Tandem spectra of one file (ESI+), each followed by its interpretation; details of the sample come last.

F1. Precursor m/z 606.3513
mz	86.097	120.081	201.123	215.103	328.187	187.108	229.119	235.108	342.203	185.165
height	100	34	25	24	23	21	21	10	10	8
ann	C5H12N+	-	C9H17N2O3+	C9H15N2O4+	C15H26N3O5+	C8H15N2O3+	C10H17N2O4+	C12H15N2O3+	C16H28N3O5+	C10H21N2O+
ID: C30H48N5O8+; most likely C30H47N5O8 as [M+H]+. No structure assigned. This scan alone may not settle the call. RT 6.1 min.

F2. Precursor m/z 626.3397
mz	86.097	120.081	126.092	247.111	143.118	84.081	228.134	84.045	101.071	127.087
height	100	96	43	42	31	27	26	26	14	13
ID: By mass alone: 143.118 C7H15N2O+, 127.087 C6H11N2O+, 126.092 C7H12NO+, 101.071 C4H9N2O+, 86.097 C5H12N+, 84.081 C5H10N+, 84.045 C4H6NO+. Possible markers: 86.097 (leucine or isoleucine immonium), 84.081 (lysine or pipecolate immonium), 84.045 (glutamate or glutamine fragment). RT 6.1 min.

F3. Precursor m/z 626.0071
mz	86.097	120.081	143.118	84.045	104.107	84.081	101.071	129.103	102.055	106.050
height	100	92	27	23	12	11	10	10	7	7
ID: By mass alone: 143.118 C7H15N2O+, 106.050 C3H8NO3+, 104.107 C5H14NO+, 102.055 C4H8NO2+, 101.071 C4H9N2O+, 86.097 C5H12N+, 84.081 C5H10N+, 84.045 C4H6NO+. Possible markers: 86.097 (leucine or isoleucine immonium), 84.045 (glutamate or glutamine fragment). RT 6.1 min.

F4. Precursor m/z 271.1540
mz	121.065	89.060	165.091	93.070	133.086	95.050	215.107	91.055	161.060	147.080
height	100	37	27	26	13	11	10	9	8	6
ann	C8H9O+ (piece *CCOc1ccccc1)	C4H9O2+ (piece *CCOCCO)	C10H13O2+ (piece *CCOCCOc1ccccc1)	C7H9+	C6H13O3+ (piece *CCOCCOCCO)	C6H7O+ (piece *Oc1ccccc1)	-	C7H7+	-	C10H11O+
ID: [M+H]+ of C14H22O5, probably 2-[2-[2-(2-phenoxyethoxy)ethoxy]ethoxy]ethanol, OCCOCCOCCOCCOc1ccccc1. RT 6.1 min.
Ranked candidates for C14H22O5 [M+H]+: 2-[2-[2-(2-phenoxyethoxy)ethoxy]ethoxy]ethanol, OCCOCCOCCOCCOc1ccccc1, p=0.74; something else, p=0.26

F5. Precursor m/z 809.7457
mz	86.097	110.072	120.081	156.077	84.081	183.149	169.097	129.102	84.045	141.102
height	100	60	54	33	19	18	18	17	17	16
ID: By mass alone: 169.097 C8H13N2O2+, 156.077 C6H10N3O2+, 141.102 C7H13N2O+, 110.072 C5H8N3+, 86.097 C5H12N+, 84.081 C5H10N+, 84.045 C4H6NO+. Possible markers: 110.072 (histidine immonium), 86.097 (leucine or isoleucine immonium), 84.081 (lysine or pipecolate immonium). RT 6.1 min.

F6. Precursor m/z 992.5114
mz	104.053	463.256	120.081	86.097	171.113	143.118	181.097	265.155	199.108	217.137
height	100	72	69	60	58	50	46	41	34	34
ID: By mass alone: 171.113 C8H15N2O2+, 143.118 C7H15N2O+, 86.097 C5H12N+. Possible markers: 86.097 (leucine or isoleucine immonium). RT 6.1 min.

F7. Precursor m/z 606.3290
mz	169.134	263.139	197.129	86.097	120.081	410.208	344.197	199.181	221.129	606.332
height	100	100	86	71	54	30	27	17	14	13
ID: By mass alone: 169.134 C9H17N2O+, 86.097 C5H12N+. Possible markers: 86.097 (leucine or isoleucine immonium). RT 6.2 min.

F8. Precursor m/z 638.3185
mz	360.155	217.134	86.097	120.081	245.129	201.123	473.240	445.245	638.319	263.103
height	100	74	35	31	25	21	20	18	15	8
ann	C18H22N3O5+	C13H17N2O+	C5H12N+	-	C14H17N2O2+	C9H17N2O3+	C24H33N4O6+	C23H33N4O5+	C33H44N5O8+ precursor	C13H15N2O4+
ID: C33H44N5O8+; most likely C33H43N5O8 as [M+H]+. No structure assigned. RT 6.2 min.

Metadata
Species named by the depositors: Lingulodinium
Mass spectrometer: Q Exactive
Preparation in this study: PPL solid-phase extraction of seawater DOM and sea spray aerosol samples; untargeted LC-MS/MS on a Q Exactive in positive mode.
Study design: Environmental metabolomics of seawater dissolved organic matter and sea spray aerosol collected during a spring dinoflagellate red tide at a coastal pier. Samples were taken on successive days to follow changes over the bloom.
Run details: setting: coastal pier, red tide bloom; material: seawater dissolved organic matter (PPL extracted); method: positive mode
Study: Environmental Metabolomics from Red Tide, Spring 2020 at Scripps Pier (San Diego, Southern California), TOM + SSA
Tags: DOM, TOM, Environmental Metabolomics, Sea Spray Aerosols, Red Tide, Dinoflagelate
